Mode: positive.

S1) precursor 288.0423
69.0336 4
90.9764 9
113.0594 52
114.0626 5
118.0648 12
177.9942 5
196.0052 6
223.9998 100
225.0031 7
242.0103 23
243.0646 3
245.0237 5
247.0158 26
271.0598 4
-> Fragments with one fitting formula: 118.0648 C8H8N+. No formula scored well. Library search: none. Retention 83 s.

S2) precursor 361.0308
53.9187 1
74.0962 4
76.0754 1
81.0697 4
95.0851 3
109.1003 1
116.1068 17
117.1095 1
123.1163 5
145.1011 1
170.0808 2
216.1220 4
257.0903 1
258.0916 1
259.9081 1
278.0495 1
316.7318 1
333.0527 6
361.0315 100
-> Ion formula probably C15H14KO8+. This ion alone may not settle the call. Retention 84 s.

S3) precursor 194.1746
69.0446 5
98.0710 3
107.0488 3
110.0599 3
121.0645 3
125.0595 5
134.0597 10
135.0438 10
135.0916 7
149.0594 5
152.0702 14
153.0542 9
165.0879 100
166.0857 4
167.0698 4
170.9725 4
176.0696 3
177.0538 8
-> No formula scored well. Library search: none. Retention 87 s.

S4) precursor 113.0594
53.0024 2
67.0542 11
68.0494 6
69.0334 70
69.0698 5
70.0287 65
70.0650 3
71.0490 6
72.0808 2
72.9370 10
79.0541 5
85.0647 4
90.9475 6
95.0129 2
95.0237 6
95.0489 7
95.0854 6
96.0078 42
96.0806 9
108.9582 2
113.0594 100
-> Precursor loses CH2O2 to 67.0542. Peaks explained: 69.0334 C4H5O+, 67.0542 C5H7+. Composition C6H9O2+; not identified further. Retention 90 s.

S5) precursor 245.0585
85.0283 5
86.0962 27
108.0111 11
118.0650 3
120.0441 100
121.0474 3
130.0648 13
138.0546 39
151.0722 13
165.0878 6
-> Likely formula C9H12N2O4S ([M+H]+, ion C9H13N2O4S+). Estimated probability 0.73. Retention 92 s.

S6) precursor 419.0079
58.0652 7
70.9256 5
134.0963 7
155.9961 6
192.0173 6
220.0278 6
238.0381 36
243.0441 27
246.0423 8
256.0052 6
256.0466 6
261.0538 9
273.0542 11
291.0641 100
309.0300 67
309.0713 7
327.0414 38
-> Fragments with one fitting formula: 134.0963 C9H12N+, 58.0652 C3H8N+. No formula scored well. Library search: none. Retention 95 s.

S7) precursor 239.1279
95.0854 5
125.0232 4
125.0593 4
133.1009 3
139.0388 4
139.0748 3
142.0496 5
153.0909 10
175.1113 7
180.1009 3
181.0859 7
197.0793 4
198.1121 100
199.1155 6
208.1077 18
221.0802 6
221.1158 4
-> Peaks explained: 181.0859 C10H13O3+, 175.1113 C12H15O+, 153.0909 C9H13O2+. Likely formula C13H18O4 ([M+H]+, ion C13H19O4+). Much of the strong signal is not assigned to this ion. Retention 96 s.

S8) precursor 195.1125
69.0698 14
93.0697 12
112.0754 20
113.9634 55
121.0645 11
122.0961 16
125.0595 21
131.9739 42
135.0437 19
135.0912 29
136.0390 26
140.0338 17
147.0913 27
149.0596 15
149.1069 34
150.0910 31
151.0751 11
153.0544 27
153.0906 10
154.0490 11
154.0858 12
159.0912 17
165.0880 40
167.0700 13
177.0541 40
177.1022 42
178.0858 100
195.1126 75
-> Precursor loses NH3 to 178.0858, H2O to 177.1022, CH3NO to 150.0910, CH2O2 to 149.1069. Peaks explained: 178.0858 C10H12NO2+, 177.1022 C10H13N2O+, 150.0910 C9H12NO+, 149.1069 C9H13N2+, 147.0913 C9H11N2+, 135.0912 C8H11N2+. Ion formula probably C10H15N2O2+. Estimated probability 0.78. Retention 100 s.
Chance of each structure for C10H14N2O2 [M+H]+: O=C1C2CCCN2C(=O)C2CCCN12 0.21 | C=CCC1NC(=O)C2CCCN2C1=O 0.05 | none of these 0.74

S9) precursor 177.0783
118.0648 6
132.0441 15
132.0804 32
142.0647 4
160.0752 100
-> Fragments with one fitting formula: 132.0804 C9H10N+, 118.0648 C8H8N+. No formula scored well. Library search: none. Retention 109 s.

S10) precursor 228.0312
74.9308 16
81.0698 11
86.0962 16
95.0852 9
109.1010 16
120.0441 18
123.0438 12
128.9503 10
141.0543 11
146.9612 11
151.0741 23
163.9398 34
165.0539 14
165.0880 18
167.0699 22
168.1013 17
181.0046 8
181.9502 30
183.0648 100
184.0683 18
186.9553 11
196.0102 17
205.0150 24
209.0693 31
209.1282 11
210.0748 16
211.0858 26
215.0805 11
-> Fragments with one fitting formula: 141.0543 C7H9O3+, 123.0438 C7H7O2+, 81.0698 C6H9+. No formula scored well. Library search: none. Retention 110 s.

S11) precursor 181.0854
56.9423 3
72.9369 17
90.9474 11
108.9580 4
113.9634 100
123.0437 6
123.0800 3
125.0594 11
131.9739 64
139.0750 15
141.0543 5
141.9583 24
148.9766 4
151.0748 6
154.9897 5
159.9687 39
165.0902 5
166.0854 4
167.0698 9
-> Precursor loses C2H2O to 139.0750. Peaks explained: 167.0698 C9H11O3+, 151.0748 C9H11O2+, 141.0543 C7H9O3+, 139.0750 C8H11O2+, 125.0594 C7H9O2+, 123.0437 C7H7O2+. Composition C10H13O3+; not identified further. Much of the strong signal is not assigned to this ion. Retention 113 s.

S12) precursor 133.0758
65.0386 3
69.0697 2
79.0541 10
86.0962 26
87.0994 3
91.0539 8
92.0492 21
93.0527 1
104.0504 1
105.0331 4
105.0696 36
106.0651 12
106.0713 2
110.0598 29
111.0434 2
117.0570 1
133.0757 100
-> Precursor loses HCN to 106.0651. Composition C8H9N2+; not identified further. Retention 114 s.

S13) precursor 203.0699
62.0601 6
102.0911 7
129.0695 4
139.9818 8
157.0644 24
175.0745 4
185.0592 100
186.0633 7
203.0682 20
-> Precursor loses H2O to 185.0592, CH2O2 to 157.0644. Likely formula C12H10O3 ([M+H]+, ion C12H11O3+). Estimated probability 0.85. Retention 118 s.

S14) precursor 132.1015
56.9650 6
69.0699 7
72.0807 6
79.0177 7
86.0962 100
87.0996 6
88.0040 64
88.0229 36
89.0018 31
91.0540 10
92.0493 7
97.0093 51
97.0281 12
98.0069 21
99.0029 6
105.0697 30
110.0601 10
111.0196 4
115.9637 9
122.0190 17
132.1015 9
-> Precursor loses CH2O2 to 86.0962. Likely formula C6H13NO2 ([M+H]+, ion C6H14NO2+). Much of the strong signal is not assigned to this ion. Retention 120 s.

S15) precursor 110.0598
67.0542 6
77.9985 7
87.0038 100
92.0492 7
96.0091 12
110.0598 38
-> Composition C6H8NO+; not identified further. Much of the strong signal is not assigned to this ion. Retention 123 s.

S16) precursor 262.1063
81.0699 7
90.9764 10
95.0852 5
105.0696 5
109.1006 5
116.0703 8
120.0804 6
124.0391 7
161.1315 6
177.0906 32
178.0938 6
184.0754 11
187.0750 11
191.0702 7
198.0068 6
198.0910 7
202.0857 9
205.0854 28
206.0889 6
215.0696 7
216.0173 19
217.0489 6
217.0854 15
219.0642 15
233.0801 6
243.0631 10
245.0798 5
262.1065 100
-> Precursor loses CH3NO to 217.0854, C2H4O2 to 202.0857, CH2O2 + H2O to 198.0910, C2H5NO2 to 187.0750. Fragments with one fitting formula: 124.0391 C6H6NO2+, 116.0703 C5H10NO2+, 81.0699 C6H9+. No formula scored well. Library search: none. Retention 125 s.

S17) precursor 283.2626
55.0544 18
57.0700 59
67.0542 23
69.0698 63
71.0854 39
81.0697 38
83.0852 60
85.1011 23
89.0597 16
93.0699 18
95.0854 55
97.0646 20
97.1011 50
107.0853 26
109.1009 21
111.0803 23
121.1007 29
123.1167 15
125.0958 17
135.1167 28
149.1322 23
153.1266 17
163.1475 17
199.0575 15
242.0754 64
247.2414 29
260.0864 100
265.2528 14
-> Precursor loses H2O to 265.2528, 2 H2O to 247.2414. Composition C18H35O2+; not identified further. Likely class: Fatty Acyls. Estimated probability 1.00. Retention 130 s.

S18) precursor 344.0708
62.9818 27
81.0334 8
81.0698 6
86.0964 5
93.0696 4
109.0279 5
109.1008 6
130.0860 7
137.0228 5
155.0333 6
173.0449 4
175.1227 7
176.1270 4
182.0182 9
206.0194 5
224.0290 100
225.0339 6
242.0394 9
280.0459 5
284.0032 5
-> Fragments with one fitting formula: 155.0333 C7H7O4+, 130.0860 C6H12NO2+, 81.0334 C5H5O+. No formula scored well. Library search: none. Retention 132 s.

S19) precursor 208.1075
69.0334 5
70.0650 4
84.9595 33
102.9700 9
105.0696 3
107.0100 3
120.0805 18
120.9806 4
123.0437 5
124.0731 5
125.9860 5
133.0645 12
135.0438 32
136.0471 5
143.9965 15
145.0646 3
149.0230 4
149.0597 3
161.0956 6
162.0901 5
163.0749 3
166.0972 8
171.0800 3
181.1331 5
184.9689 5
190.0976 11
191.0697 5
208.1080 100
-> Precursor loses H2O to 190.0976, C2H2O to 166.0972. Ion formula probably C10H14N3O2+. The call may need more than this one scan. Retention 135 s.

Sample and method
Species: Alternaria
MS platform: Q Exactive
Method: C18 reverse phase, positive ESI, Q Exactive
Material: fungal culture extract
Time: 3 weeks
Extract: ethyl acetate
Data set: Chemical and Genetic Fungal Diversity
